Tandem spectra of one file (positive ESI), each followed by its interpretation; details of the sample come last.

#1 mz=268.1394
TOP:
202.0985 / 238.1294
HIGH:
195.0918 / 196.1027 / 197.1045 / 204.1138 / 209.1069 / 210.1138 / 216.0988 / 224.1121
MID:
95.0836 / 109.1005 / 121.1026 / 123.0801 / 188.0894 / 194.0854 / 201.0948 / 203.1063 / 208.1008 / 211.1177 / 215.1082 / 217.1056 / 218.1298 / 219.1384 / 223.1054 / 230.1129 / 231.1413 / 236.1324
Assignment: Mass differences fit CH2O to 238.1294. By mass alone: 109.1005 C8H13+. Formula: undetermined. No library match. It comes off at 487 s.

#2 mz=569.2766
TOP:
569.2769 [C33H37N4O5+ precursor]
MID:
123.0418 / 163.0726 / 181.0861 / 195.1023 / 267.1212 / 309.1320 [C14H19N3O5+•] / 523.2315 [C31H31N4O4+ (C2H6O lost)] / 567.2616 / 567.3673
LOW:
97.0651 [C6H9O+] / 113.0573 / 121.1028 / 137.0557 / 179.0719 / 207.0996 [C10H13N3O2+•] / 211.0964 / 237.1129 / 251.0934 [C14H11N4O+] / 255.1172 / 265.0997 [C21H13+] / 269.1366 / 297.1305 [C13H19N3O5+•] / 323.1450 [C24H19O+] / 397.1977 [C22H27N3O4+•] / 467.2517 / 551.2812 / 553.2856
Assignment: Tentative composition C33H37N4O5+. This scan alone may not settle the call. It comes off at 383 s.
Candidates for C33H36N4O5 [M+H]+, with the chance of each: C=CC1C2=Cc3[nH]c(c(CCC(=O)O)c3C)C=c3[nH]c(c(C)c3CCC(=O)O)=Cc3[nH]c(c(=CO)c3C)=CC(=C1C)N2, p=18%; C=Cc1c2[nH]c(c1C)C=C1NC(Cc3[nH]c(c(CCC(=O)O)c3C)C=c3[nH]c(c(C)c3CCC(=O)O)=C2)C(C)=C1C=O, p=7%; CCC1(C)C(=O)c2cc3[nH]c(cc4nc(c5c6[nH]c(cc1n2)c(C)c6C(=O)C5)C(CCC(=O)OC)C4C)c(C)c3CO, p=4%; C=Cc1c2[nH]c(c1C)C=c1[nH]c(c(CCC(=O)O)c1C)=Cc1[nH]c(c(C)c1CCC(=O)O)C=c1[nH]c(c(C)c1CO)=C2, p=3%; C=CC1=C(C)C2NC1=Cc1[nH]c(c(CCC(=O)O)c1C)C=c1[nH]c(c(C)c1CCC(=O)O)=Cc1[nH]c(c(C=C)c1C)O2, p=3%; other, p=65%

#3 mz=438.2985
TOP:
266.2843 [C18H36N+]
HIGH:
267.2883 / 284.2970
MID:
84.0804 [C5H10N+] / 123.0397 / 155.0091 / 189.1319 / 251.1244 / 364.2630 [C18H39NO4P+ (C3H6O2 lost)] / 438.3037
LOW:
123.0795 [C8H11O+] / 133.1031 / 157.1014 [C12H13+] / 201.1612 / 268.2955 / 420.2944
Assignment: Probably LPE O-16:1, C21H44NO6P, as [M+H]+. This scan alone may not settle the call. It comes off at 392 s.

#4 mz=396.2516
TOP:
224.2373 [C15H30N+]
HIGH:
242.2478 [C15H32NO+]
MID:
225.2416 / 243.2501 / 322.2127 [C15H33NO4P+ (C3H6O2 lost)] / 396.2560
LOW:
84.0819 / 95.0854 [C7H11+] / 123.0422
Assignment: C18H39NO6P+; most likely C18H38NO6P as [M+H]+. No structure assigned. It comes off at 336 s.

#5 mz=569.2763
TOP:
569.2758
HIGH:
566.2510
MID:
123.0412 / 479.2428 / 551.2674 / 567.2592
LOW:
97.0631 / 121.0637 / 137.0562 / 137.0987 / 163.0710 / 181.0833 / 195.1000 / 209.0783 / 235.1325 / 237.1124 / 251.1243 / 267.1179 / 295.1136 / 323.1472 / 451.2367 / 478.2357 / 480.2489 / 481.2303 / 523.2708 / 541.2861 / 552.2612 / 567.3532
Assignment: Tentative composition C33H37N4O5+. It comes off at 421 s.

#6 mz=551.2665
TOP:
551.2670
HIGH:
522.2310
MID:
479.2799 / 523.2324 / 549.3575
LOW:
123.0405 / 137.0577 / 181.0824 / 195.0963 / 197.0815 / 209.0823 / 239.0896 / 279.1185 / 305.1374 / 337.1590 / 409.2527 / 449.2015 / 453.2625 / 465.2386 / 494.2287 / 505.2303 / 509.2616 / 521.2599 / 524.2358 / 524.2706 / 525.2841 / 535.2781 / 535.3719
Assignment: Tentative composition C33H35N4O4+. This scan alone may not settle the call. It comes off at 418 s.

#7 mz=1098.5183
TOP:
1098.5171 [C56H76N9O10S2+ precursor]
HIGH:
447.2094 / 578.2819 / 1034.5217 / 1035.5170
MID:
261.1258 / 344.1609 / 374.2103 / 392.1930 / 393.2003 / 408.1621 / 448.2068 / 539.2341 / 550.2778 / 663.3674 / 691.3610 / 692.3641 / 707.3234 / 799.3602 / 838.3870 / 839.3969 / 854.3996 / 951.4490 / 951.4936 / 970.5089 / 985.4359 / 986.4332 [C54H64N7O7S2+] / 1070.5190 [C55H76N9O9S2+ (CO lost)]
Assignment: Ion formula C56H76N9O10S2+; adduct and structure open. This scan alone may not settle the call. It comes off at 340 s.

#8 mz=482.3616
TOP:
104.1073 [C5H14NO+] / 184.0730 [C5H15NO4P+]
HIGH:
86.0968 [C5H12N+] / 125.0003 [C2H6O4P+] / 482.3593 [C24H53NO6P+ precursor]
MID:
123.0404 / 185.0756 / 197.0763 / 237.1093 / 295.1520 / 313.2744 [C19H37O3+] / 480.3409
LOW:
97.0621 / 123.0781 / 137.0583 / 163.0717 / 166.0687 / 195.1000 / 209.0790 / 235.1320
Assignment: Probably LPC O-16:0, C24H52NO6P, as [M+H]+. It comes off at 397 s.

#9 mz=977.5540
TOP:
977.5530 [C51H77N8O9S+ precursor]
HIGH:
358.2155 / 618.3448 / 731.4159 / 830.4999 / 831.5008 / 949.5547 [C50H77N8O8S+ (CO lost)]
MID:
221.1185 / 233.1289 / 255.1192 / 359.2147 / 360.1978 / 361.1992 / 408.2108 / 443.2789 / 443.3076 / 471.2982 / 473.2772 / 505.2827 / 521.2736 / 554.3267 / 619.3294 / 620.3468 / 732.4111 / 864.4711 / 878.4903 / 913.5479 / 950.5626
Assignment: C51H77N8O9S+; most likely C51H76N8O9S as [M+H]+. No structure assigned. It comes off at 367 s.
Candidates for C51H76N8O9S [M+H]+, with the chance of each: CCC(C)C1N=C(O)C(Cc2ccccc2)N=C(O)C(CC(C)C)N=C(O)C2CCCN2C(=O)C(Cc2ccccc2)N=C(O)C(C(C)C)N=C(O)C(CC(C)C)N=C(O)C(CC[S+](C)[O-])N=C1O, p=43%; Cyclolinopeptide E, CCC(C)C1NC(=O)C(Cc2ccccc2)NC(=O)C(C(C)CC)NC(=O)C2CCCN2C(=O)C(Cc2ccccc2)NC(=O)C(C(C)C)NC(=O)C(C(C)CC)NC(=O)C(CC[S+](C)[O-])NC1=O, p=13%; other, p=44%

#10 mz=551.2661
TOP:
551.2653 [C33H35N4O4+ precursor]
MID:
509.2541 [C31H33N4O3+ (C2H2O lost)] / 510.2583 / 523.2720 [C32H35N4O3+ (CO lost)] / 524.2687 / 549.2541
LOW:
123.0416 / 179.0680 / 181.0827 / 193.0847 / 197.0789 / 209.0811 / 211.0941 [C9H13N3O3+•] / 223.0938 [C10H13N3O3+•] / 237.1077 / 255.1228 / 407.2195 / 409.2291 [C28H29N2O+] / 435.2185 [C28H27N4O+] / 462.2481 / 464.2245 [C31H30NO3+ (C2H5N3O lost)] / 481.2666 / 491.2406 / 508.2480 / 522.2174 / 525.2487 [C31H33N4O4+ (C2H2 lost)] / 533.2515 [C33H33N4O3+ (H2O lost)] / 549.3488
Assignment: Tentative composition C33H35N4O4+. Likely class: Tetrapyrroles and derivatives. It comes off at 450 s.
Candidates for C33H36N4O5 [M+H-H2O]+, with the chance of each: C=CC1C2=Cc3[nH]c(c(CCC(=O)O)c3C)C=c3[nH]c(c(C)c3CCC(=O)O)=Cc3[nH]c(c(=CO)c3C)=CC(=C1C)N2, p=12%; other, p=88%

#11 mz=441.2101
TOP:
95.0852 [C7H11+] / 121.1005 [C9H13+] / 123.0418 / 123.0800 [C8H11O+] / 161.1309 / 237.1102 / 251.1294
HIGH:
107.0859 [C8H11+] / 109.1030 / 113.0629 / 121.0622 [C6H10NaO+] / 133.1024 / 145.1011 [C11H13+] / 147.1154 / 179.1029 / 181.0839 / 189.1618 / 197.0781 / 201.1663 / 203.1794 [C15H23+] / 215.1783 / 221.1143 [C11H18NaO3+] / 253.1365 / 255.1217 / 279.1223 / 311.1511 / 425.3569 / 439.2479
Assignment: C20H34NaO9+; most likely C20H34O9 as [M+Na]+. No structure assigned. This scan alone may not settle the call. It comes off at 451 s.

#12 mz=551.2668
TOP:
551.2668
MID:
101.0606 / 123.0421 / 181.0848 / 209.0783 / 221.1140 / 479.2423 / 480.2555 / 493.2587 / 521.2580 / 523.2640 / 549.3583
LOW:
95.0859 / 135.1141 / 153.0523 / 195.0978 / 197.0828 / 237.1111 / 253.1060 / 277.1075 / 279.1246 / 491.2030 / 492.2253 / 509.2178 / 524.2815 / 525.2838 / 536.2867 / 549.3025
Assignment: Mass differences fit CH2O to 521.2580, C3H6 to 509.2178. By mass alone: 101.0606 C5H9O2+, 95.0859 C7H11+. Formula: undetermined. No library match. It comes off at 402 s.

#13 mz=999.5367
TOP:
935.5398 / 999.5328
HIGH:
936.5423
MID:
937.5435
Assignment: C51H76N8NaO9S+; most likely C51H76N8O9S as [M+Na]+. No structure assigned. It comes off at 369 s.

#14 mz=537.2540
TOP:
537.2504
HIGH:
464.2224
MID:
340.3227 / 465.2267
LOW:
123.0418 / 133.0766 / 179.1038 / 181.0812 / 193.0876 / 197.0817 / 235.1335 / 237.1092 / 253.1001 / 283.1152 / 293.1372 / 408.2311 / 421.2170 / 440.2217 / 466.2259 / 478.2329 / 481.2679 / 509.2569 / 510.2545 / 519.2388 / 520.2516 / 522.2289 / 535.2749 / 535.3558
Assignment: Mass differences fit CO to 509.2569. Formula: undetermined. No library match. It comes off at 441 s.

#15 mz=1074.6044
TOP:
1074.6071 [C56H84N9O10S+ precursor]
HIGH:
489.2484 / 588.3133 / 961.5273
MID:
261.1289 / 342.1797 / 360.2002 / 374.2064 / 392.2125 / 410.2756 / 461.2548 / 490.2570 / 560.3410 / 589.3271 / 620.3553 / 701.4082 / 702.4097 / 705.4262 / 733.4343 / 735.4342 / 848.4415 / 849.4387 / 897.5188 / 898.5229 / 962.5247 / 1010.6121 / 1011.6195 [C55H81N9O9+•] / 1047.6149
Assignment: [M+H]+ of C56H83N9O10S; a weak lead is CCC(C)C1N=C(O)C(CC(C)C)N=C(O)C(CC[S+](C)[O-])N=C(O)C(C(C)CC)N=C(O)C(C(C)C)N=C(O)C(Cc2ccccc2)N=C(O)C(Cc2ccccc2)N=C(O)C2CCCN2C(=O)C2CCCN2C1=O or something close to it. It comes off at 356 s.

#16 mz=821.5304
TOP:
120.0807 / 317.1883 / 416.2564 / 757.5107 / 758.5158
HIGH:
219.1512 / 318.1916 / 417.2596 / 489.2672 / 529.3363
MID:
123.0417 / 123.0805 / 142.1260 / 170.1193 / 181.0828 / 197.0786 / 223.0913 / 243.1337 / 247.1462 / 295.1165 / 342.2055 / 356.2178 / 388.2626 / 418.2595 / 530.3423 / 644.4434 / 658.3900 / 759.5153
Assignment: Mass differences fit CH2O2 + H2O to 757.5107. By mass alone: 120.0807 C8H10N+. Formula: undetermined. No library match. It comes off at 388 s.

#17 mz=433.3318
TOP:
255.2111 [C19H27+] / 273.2217 [C19H29O+]
HIGH:
256.2153
MID:
121.1011 [C9H13+] / 147.1163 [C11H15+] / 159.1169 [C12H15+] / 161.1329 [C12H17+] / 173.1335 [C13H17+] / 274.2265 / 357.2801 [C24H37O2+ (C3H8O2 lost)] / 415.3201 [C27H43O3+ (H2O lost)] / 433.3342 [C27H45O4+ precursor]
LOW:
145.1013 [C11H13+] / 187.1494 / 416.3253
Assignment: [M+H]+ of C27H44O4; a weak lead is Barbourgenin, CC1C2C(CC3C4CCC5CC(O)CCC5(C)C4CCC32C)OC12CCC(CO)CO2 or something close to it. It comes off at 413 s.

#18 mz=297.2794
TOP:
93.0693 [C7H9+] / 95.0858 [C7H11+] / 97.1015 [C7H13+] / 107.0853 [C8H11+] / 121.1012 [C9H13+] / 135.1170 [C10H15+] / 149.1329 [C11H17+]
HIGH:
69.0706 [C5H9+] / 79.0548 [C6H7+] / 81.0698 [C6H9+] / 83.0858 [C6H11+] / 97.0652 [C6H9O+] / 109.1010 [C8H13+] / 111.0811 [C7H11O+] / 153.1274 [C10H17O+] / 163.1479 [C12H19+] / 191.1799 / 247.2428 [C18H31+ (CH6O2 lost)] / 265.2511 [C18H33O+ (CH4O lost)]
MID:
67.0548 [C5H7+] / 91.0541 [C7H7+] / 105.0701 [C8H9+] / 111.1166 [C8H15+] / 123.1165 [C9H15+] / 125.0959 [C8H13O+] / 136.1193 / 139.1110 [C9H15O+] / 237.1060
Assignment: C19H37O2+; most likely C19H36O2 as [M+H]+. No structure assigned. It comes off at 477 s.

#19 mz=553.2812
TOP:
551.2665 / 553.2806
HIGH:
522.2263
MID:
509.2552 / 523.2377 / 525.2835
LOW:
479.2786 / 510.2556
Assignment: Tentative composition C30H42NaO8+. This scan alone may not settle the call. It comes off at 414 s.

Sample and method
Sample origin: Ceratotherium simum simum
Acquired on: maXis
Preparation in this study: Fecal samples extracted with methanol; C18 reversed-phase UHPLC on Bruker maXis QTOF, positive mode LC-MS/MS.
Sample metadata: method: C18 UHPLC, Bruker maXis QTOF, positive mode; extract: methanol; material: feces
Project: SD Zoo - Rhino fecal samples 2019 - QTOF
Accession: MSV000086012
